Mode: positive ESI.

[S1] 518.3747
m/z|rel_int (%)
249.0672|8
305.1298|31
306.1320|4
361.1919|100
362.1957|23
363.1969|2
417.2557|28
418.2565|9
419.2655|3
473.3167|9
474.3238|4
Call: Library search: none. Ranked ion formulas (unconfirmed): C31H53NO3P+ (67% of fragment height). RT = 8.4 min

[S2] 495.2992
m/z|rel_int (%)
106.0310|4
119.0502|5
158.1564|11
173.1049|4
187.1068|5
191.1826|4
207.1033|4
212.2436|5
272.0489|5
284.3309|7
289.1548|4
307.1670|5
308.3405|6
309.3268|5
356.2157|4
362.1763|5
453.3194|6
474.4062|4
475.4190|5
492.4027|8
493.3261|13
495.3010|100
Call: Ion formula C29H45NaO3P+; adduct and structure open. Another ion of the same compound would help confirm this. RT = 8.5 min

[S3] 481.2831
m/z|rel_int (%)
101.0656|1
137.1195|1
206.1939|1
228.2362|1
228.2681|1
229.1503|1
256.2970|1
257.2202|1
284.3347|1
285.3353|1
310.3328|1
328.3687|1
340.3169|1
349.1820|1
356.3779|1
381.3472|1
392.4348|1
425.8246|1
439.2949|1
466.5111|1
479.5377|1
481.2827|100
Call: Ion formula C28H43NaO3P+; adduct and structure open. Another ion of the same compound would help confirm this. RT = 8.5 min

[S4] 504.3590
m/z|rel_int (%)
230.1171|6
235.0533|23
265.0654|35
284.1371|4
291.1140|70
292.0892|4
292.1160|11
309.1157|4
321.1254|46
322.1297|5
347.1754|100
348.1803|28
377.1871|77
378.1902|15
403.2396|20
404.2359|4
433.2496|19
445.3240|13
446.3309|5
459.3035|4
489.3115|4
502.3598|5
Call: Ion formula probably C30H51NO3P+. RT = 8.5 min

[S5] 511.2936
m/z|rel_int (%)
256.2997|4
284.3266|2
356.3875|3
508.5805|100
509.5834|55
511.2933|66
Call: Ion formula C29H45NaO4P+; adduct and structure open. Another ion of the same compound would help confirm this. Much of the strong signal is not assigned to this ion. RT = 8.5 min

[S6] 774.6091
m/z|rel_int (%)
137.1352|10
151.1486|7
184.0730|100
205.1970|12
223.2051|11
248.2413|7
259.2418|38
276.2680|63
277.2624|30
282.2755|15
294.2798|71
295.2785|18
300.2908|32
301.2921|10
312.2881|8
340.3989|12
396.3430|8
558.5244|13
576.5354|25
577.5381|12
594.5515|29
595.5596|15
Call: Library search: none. Formula: undetermined. Precursor loses C6H12O6 to 594.5515. Small ions: 151.1486 C11H19+. RT = 8.6 min

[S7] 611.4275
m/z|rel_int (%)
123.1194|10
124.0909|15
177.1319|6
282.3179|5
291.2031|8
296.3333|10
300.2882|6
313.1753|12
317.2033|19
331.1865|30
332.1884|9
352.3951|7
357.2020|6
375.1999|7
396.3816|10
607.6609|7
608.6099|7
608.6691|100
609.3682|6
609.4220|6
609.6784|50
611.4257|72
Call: Ion formula probably C36H60NaO6+. A better scan would help confirm this. Much of the strong signal is not assigned to this ion. RT = 8.6 min

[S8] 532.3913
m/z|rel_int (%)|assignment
263.0829|9|C14H16O3P+
284.3299|9|
319.1455|31|C18H24O3P+
320.1493|8|
375.2080|100|C22H32O3P+
376.2085|18|
377.1924|3|
377.2212|3|
431.2694|31|
432.2766|7|
487.3353|7|C30H48O3P+ (C2H7N lost)
488.3376|5|
Call: Likely Irgafos 38, CCOP(Oc1c(C)cc(C(C)(C)C)cc1C(C)(C)C)Oc1c(C)cc(C(C)(C)C)cc1C(C)(C)C (C32H51O3P, [M+NH4]+). A better scan would help confirm this. RT = 8.6 min.
Chance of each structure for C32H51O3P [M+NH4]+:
- Irgafos 38, CCOP(Oc1c(C)cc(C(C)(C)C)cc1C(C)(C)C)Oc1c(C)cc(C(C)(C)C)cc1C(C)(C)C, p=77%
- something else, p=23%

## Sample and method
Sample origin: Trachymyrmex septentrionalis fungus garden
MS platform: maXis
Study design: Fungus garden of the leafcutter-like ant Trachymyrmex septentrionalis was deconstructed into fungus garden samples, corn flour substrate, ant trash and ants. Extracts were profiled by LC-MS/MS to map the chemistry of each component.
Material: fungus garden
Method: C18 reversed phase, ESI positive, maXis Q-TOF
Extract: dichloromethane:methanol 2:1
Title: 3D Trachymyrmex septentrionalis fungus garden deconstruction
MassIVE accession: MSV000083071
